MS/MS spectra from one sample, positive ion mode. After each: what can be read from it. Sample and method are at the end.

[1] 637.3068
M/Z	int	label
581.2435	100	C29H43O8P2+ loss of C4H8
337.0236	69	C11H15O8P2+
525.1804	58	C25H35O8P2+
393.0874	36	C15H23O8P2+
582.2456	33
637.3073	32	C33H51O8P2+ precursor
283.2630	29	C18H35O2+
311.2931	24
147.1171	23	C11H15+
83.0493	18	C5H7O+
526.1929	16
469.1266	14
239.0502	12
89.0604	9
109.1021	5	C8H13+
95.0864	5	C7H11+
141.1289	5
81.0708	4	C6H9+
Annotation: Best ion formula, uncertain: C33H51O8P2+. Observed at 7.5 min.
Possible structures for C33H50O8P2 [M+H]+ (probability): CC(C)(C)c1ccc(OP2(=O)OCC3(CO2)COP(=O)(Oc2ccc(C(C)(C)C)cc2C(C)(C)C)OC3)c(C(C)(C)C)c1, p=47%; something else, p=53%

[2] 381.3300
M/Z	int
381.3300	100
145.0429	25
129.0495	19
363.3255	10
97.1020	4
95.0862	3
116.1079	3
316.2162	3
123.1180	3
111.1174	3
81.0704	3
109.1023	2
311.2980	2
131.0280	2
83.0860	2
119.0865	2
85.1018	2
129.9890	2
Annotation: By mass alone: 111.1174 C8H15+, 97.1020 C7H13+, 95.0862 C7H11+, 85.1018 C6H13+, 83.0860 C6H11+, 81.0704 C6H9+. Observed at 6.8 min.

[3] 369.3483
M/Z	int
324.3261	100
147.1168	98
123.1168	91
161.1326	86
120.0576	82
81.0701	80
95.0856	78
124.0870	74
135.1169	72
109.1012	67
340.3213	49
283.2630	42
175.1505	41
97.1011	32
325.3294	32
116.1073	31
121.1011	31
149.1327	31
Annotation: Ranked ion formulas (unconfirmed): C22H45N2O2+ 0.34. Neutral losses: CH3NO to 324.3261. By mass alone: 161.1326 C12H17+, 147.1168 C11H15+, 124.0870 C6H10N3+, 116.1073 C6H14NO+, 109.1012 C8H13+, 97.1011 C7H13+, 95.0856 C7H11+, 81.0701 C6H9+. Observed at 7.2 min.

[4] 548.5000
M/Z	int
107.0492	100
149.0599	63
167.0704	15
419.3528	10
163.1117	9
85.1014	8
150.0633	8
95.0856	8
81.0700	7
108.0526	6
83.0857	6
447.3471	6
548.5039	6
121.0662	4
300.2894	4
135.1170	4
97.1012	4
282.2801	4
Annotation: By mass alone: 163.1117 C11H15O+, 107.0492 C7H7O+, 95.0856 C7H11+, 85.1014 C6H13+, 83.0857 C6H11+, 81.0700 C6H9+. Observed at 7.7 min.

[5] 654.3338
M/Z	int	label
581.2431	100	C29H43O8P2+ loss of C4H11N
637.3060	66	C33H51O8P2+ loss of NH3
525.1809	47	C25H35O8P2+
337.0236	39	C11H15O8P2+
582.2470	36
638.3091	30
393.0864	27	C15H23O8P2+
469.1179	15	C21H27O8P2+
526.1843	14
147.1169	13	C11H15+
239.0469	9	C11H12O4P+
83.0492	7	C5H7O+
583.2468	6
639.3257	5
338.0325	5
394.0979	4
141.1287	2
470.1307	2
Annotation: Tentatively CC(C)(C)c1ccc(OP2(=O)OCC3(CO2)COP(=O)(Oc2ccc(C(C)(C)C)cc2C(C)(C)C)OC3)c(C(C)(C)C)c1 (C33H50O8P2, [M+NH4]+). Observed at 7.5 min.
Possible structures for C33H50O8P2 [M+NH4]+ (probability): CC(C)(C)c1ccc(OP2(=O)OCC3(CO2)COP(=O)(Oc2ccc(C(C)(C)C)cc2C(C)(C)C)OC3)c(C(C)(C)C)c1, p=64%; something else, p=36%

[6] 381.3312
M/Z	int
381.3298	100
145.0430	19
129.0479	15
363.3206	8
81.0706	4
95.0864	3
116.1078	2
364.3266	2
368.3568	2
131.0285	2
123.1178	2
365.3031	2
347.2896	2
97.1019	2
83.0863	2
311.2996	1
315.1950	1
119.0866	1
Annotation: Neutral losses: H2O to 363.3206. By mass alone: 116.1078 C6H14NO+, 97.1019 C7H13+, 95.0864 C7H11+, 83.0863 C6H11+, 81.0706 C6H9+. Observed at 7.2 min.

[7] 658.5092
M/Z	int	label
89.0599	100	C4H9O2+
133.0859	70	C6H13O3+
177.1127	28	C8H17O4+
459.2813	26	C20H43O11+
590.4954	13
134.0905	9
589.4856	6
90.0636	5
460.2941	4
87.0444	4	C4H7O2+
182.7990	4
90.9774	4
565.8369	3
203.8052	3
81.0703	3
Annotation: Ion C33H72NO11+, likely [M+NH4]+ of C33H68O11; structure open. Class: Organooxygen compounds. Observed at 6.8 min.
Possible structures for C33H68O11 [M+NH4]+ (probability): C13-Alcohol-10-ethoxylate, CCCCCCCCCCCCCOCCOCCOCCOCCOCCOCCOCCOCCOCCOCCO, p=23%; CCCCCCCCCCCC(C)OCCOCCOCCOCCOCCOCCOCCOCCOCCOCCO, p=20%; CC(C)CCCCCCCCCCOCCOCCOCCOCCOCCOCCOCCOCCOCCOCCO, p=5%; something else, p=52%

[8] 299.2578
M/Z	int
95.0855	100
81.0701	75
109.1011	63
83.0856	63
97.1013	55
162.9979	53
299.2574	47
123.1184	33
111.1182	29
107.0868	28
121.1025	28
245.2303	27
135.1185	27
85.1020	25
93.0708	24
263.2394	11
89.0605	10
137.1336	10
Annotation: Ranked ion formulas (unconfirmed): C18H35O3+ 0.90. Under C18H35O3+: fragments: 137.1336 C10H17+, 109.1011 C8H13+, 97.1013 C7H13+, 95.0855 C7H11+, 93.0708 C7H9+, 85.1020 C6H13+, 83.0856 C6H11+, 81.0701 C6H9+. Observed at 7.5 min.

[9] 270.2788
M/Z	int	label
270.2790	100	C17H36NO+ precursor
158.1541	38	C9H20NO+
95.0856	22	C7H11+
81.0701	15	C6H9+
109.1012	14	C8H13+
217.1952	9
83.0864	9	C6H11+
97.1012	7	C7H13+
135.0029	7
121.1014	7
123.1171	6
235.2063	6
135.1170	6
111.1180	5
159.1595	4
207.2137	4
133.1027	4
147.1185	3
Annotation: Ion C17H36NO+, likely [M+H]+ of C17H35NO; structure open. Observed at 7.3 min.

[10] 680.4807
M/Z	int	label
495.2666	100	C30H40O4P+
439.2036	52	C26H32O4P+
551.3290	47	C34H48O4P+
607.3915	38	C38H56O4P+ loss of C4H11N
496.2685	37
663.4550	27	C42H64O4P+ loss of NH3
552.3312	25
608.3964	24
383.1402	23	C22H24O4P+
664.4575	17
440.2054	15
327.0846	10
169.1247	7
141.1291	6
384.1511	6
497.2833	5	C30H42O4P+
89.0604	5
609.4039	3
Annotation: [M+NH4]+ of C42H63O4P, probably Tris(2,4-di-tert-butylphenyl)phosphate, CC(C)(C)c1ccc(OP(=O)(Oc2ccc(C(C)(C)C)cc2C(C)(C)C)Oc2ccc(C(C)(C)C)cc2C(C)(C)C)c(C(C)(C)C)c1. Class: Organic phosphoric acids and derivatives. Observed at 7.4 min.
Possible structures for C42H63O4P [M+NH4]+ (probability): Tris(2,4-di-tert-butylphenyl)phosphate, CC(C)(C)c1ccc(OP(=O)(Oc2ccc(C(C)(C)C)cc2C(C)(C)C)Oc2ccc(C(C)(C)C)cc2C(C)(C)C)c(C(C)(C)C)c1, p=85%; something else, p=15%

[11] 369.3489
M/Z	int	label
324.3260	100
147.1169	53	C11H15+
95.0855	39	C7H11+
161.1327	35	C12H17+
109.1012	33	C8H13+
135.1169	25
81.0701	25	C6H9+
325.3302	24
123.1169	21
175.1483	20	C13H19+
149.1327	16
91.0580	15
133.1013	14	C10H13+
97.1014	14	C7H13+
83.0858	13	C6H11+
120.0574	13
285.0098	11
121.1015	11
Annotation: Best ion formula, uncertain: C27H45+. Observed at 7.7 min.

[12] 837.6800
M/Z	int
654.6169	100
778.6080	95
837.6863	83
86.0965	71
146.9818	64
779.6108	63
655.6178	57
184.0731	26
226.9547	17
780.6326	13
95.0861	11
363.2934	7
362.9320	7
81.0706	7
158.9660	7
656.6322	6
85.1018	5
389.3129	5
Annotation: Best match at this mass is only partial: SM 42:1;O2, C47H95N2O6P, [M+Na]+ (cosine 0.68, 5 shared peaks). Neutral losses: C3H9N to 778.6080. By mass alone: 95.0861 C7H11+, 86.0965 C5H12N+, 81.0706 C6H9+. Observed at 7.6 min.

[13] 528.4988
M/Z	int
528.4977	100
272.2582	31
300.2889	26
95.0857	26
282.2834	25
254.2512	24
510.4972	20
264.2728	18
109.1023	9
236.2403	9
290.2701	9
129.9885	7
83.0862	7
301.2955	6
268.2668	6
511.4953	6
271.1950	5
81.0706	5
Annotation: The ion is C32H66NO4+. This scan alone may not settle the call. Observed at 7.6 min.

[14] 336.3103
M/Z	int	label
89.0598	100
151.0966	68	C6H15O4+
133.0858	23
85.1021	20	C6H13+
97.1021	19	C7H13+
81.0701	19	C6H9+
319.2844	18	C18H39O4+ loss of NH3
83.0858	16	C6H11+
95.0863	13	C7H11+
111.1180	13
109.1023	9	C8H13+
303.3099	8
121.1023	8
123.1179	7
135.1181	6
321.3192	6
297.2423	4
80.9485	4
Annotation: [M+NH4]+ of C18H38O4; probably Triethylene Glycol Monododecyl Ether, CCCCCCCCCCCCOCCOCCOCCO or a near isomer. Observed at 6.7 min.
Possible structures for C18H38O4 [M+NH4]+ (probability): Triethylene Glycol Monododecyl Ether, CCCCCCCCCCCCOCCOCCOCCO, p=76%; 2-[2-[2-(3-methylundecoxy)ethoxy]ethoxy]ethanol, CCCCCCCCC(C)CCOCCOCCOCCO, p=3%; something else, p=21%

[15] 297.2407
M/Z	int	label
297.2396	100	C16H34NaO3+ precursor
256.2635	35
95.0855	35	C7H11+
81.0702	35	C6H9+
83.0857	32	C6H11+
97.1013	30	C7H13+
109.1012	23	C8H13+
121.1012	22
135.1170	18
85.1013	17	C6H13+
123.1168	16
162.9981	16
107.0857	16	C8H11+
111.1181	15
149.1331	14
219.2140	12
279.2357	12
93.0708	11	C7H9+
Annotation: Best ion formula, uncertain: C16H34NaO3+. Observed at 6.7 min.

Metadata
Instrument: Q Exactive
Preparation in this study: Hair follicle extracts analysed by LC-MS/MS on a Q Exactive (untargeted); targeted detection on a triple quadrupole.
Run type: standard
Project: hair follicles propimycin detection
